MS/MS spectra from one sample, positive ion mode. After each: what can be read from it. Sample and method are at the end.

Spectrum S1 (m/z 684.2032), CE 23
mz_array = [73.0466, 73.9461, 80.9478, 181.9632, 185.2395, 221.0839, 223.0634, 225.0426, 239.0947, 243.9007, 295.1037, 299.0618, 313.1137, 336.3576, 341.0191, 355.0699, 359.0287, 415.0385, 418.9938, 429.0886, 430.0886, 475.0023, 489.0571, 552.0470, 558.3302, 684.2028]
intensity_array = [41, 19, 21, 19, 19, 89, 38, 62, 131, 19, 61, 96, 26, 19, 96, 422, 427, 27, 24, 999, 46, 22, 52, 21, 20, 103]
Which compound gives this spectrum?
Likely siloxane background ion. (p = 0.95). Eluted at 1.4 min.

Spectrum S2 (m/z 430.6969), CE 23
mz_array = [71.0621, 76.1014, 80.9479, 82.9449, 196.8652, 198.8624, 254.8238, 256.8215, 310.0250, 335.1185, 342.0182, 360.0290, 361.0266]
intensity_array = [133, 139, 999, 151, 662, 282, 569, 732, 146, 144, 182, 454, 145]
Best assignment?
Likely inorganic or metal-containing ion. (p = 0.80). Eluted at 1.4 min.

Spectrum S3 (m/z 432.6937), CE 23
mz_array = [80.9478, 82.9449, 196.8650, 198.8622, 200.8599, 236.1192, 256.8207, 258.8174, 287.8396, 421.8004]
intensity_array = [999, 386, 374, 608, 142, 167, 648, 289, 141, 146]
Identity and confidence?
Likely inorganic or metal-containing ion. (p = 0.80). Eluted at 1.4 min.

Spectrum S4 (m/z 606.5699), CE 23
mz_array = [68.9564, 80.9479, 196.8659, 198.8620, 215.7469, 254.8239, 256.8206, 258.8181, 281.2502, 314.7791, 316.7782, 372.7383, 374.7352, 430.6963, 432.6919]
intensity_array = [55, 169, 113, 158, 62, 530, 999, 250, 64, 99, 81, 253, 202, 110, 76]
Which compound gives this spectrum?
Likely inorganic or metal-containing ion. (p = 0.80). Eluted at 1.4 min.

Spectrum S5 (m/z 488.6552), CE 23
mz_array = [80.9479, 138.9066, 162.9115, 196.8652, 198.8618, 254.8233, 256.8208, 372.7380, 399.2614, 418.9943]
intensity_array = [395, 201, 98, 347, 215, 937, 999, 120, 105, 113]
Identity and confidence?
Likely inorganic or metal-containing ion. (p = 0.80). Eluted at 1.5 min.

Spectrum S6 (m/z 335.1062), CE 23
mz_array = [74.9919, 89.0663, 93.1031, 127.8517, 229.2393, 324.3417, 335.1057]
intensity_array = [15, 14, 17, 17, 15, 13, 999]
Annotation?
Ion formula probably C16H19N2O4S+. This scan alone may not settle the call. Eluted at 1.5 min.

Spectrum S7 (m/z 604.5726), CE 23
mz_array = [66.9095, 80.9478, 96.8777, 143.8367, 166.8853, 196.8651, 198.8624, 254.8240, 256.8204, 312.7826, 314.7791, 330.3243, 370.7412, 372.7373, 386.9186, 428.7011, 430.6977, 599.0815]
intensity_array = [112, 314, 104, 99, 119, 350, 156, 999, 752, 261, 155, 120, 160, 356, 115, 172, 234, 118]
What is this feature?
Likely inorganic or metal-containing ion. (p = 0.80). Eluted at 1.5 min.

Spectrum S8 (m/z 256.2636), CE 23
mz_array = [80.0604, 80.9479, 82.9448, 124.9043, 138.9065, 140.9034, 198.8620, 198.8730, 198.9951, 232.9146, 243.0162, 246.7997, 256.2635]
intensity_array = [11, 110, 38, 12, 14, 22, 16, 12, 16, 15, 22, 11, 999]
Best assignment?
Ion formula probably C16H34NO+. Possibly formed in the source. Eluted at 1.5 min.

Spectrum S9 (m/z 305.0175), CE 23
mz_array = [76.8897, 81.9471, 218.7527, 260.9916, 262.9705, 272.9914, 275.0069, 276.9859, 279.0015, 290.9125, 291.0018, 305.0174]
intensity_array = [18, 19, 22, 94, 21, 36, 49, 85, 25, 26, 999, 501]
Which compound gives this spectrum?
Likely metal adduct ion. (p = 0.82). Eluted at 1.6 min.

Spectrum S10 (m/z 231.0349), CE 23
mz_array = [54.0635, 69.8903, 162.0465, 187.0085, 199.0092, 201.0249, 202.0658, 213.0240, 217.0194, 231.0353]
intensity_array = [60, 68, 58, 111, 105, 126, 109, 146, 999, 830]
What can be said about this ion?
Likely metal adduct ion. (p = 0.51). Eluted at 1.6 min.

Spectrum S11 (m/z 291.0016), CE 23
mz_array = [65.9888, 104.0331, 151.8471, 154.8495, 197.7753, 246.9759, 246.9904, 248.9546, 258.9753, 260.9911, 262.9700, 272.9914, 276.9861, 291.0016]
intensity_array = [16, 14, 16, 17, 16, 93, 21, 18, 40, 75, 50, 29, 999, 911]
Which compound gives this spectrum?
Likely inorganic or metal-containing ion. (p = 0.80). Eluted at 1.6 min.

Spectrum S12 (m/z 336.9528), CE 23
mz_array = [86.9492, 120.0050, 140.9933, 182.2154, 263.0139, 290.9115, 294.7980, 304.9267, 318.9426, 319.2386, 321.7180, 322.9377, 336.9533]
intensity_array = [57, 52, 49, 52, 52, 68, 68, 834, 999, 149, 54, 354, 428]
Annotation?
Likely inorganic or metal-containing ion. (p = 0.80). Eluted at 1.6 min.

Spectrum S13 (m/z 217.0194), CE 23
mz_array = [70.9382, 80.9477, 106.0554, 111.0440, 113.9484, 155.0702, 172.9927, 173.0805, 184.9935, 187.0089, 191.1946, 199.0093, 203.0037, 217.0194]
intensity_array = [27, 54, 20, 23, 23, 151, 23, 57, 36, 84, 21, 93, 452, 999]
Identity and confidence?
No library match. No formula scored well. Losses from the precursor: H2O to 199.0093, CH2O to 187.0089. Eluted at 1.6 min.

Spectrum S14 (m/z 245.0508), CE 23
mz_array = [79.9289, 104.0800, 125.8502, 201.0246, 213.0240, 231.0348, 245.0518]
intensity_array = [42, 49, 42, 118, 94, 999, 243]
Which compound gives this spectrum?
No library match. Tentative formulas, best first: C10H14ClN2OS+ (score 0.49, explains 59%); C9H14N2O2PS+ (score 0.18, explains 72%). Eluted at 1.6 min.

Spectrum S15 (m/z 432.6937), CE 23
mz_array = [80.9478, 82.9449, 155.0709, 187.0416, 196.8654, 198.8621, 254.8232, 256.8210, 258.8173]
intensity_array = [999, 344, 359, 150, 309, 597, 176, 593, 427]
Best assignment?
Likely inorganic or metal-containing ion. (p = 0.80). Eluted at 1.6 min.

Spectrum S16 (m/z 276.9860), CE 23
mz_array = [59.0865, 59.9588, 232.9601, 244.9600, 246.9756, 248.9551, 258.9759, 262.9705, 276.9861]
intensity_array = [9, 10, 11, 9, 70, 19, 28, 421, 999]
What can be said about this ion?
Likely inorganic or metal-containing ion. (p = 0.80). Eluted at 1.6 min.

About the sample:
Species: Homo sapiens
MS platform: Thermo Orbitrap Exploris 240
Strain: HFF-hTERT fibroblasts
Time: 48 hours post infection
Treatment: HCMV infection (TB40/E-GFP)
Material: cultured fibroblast cells
Sample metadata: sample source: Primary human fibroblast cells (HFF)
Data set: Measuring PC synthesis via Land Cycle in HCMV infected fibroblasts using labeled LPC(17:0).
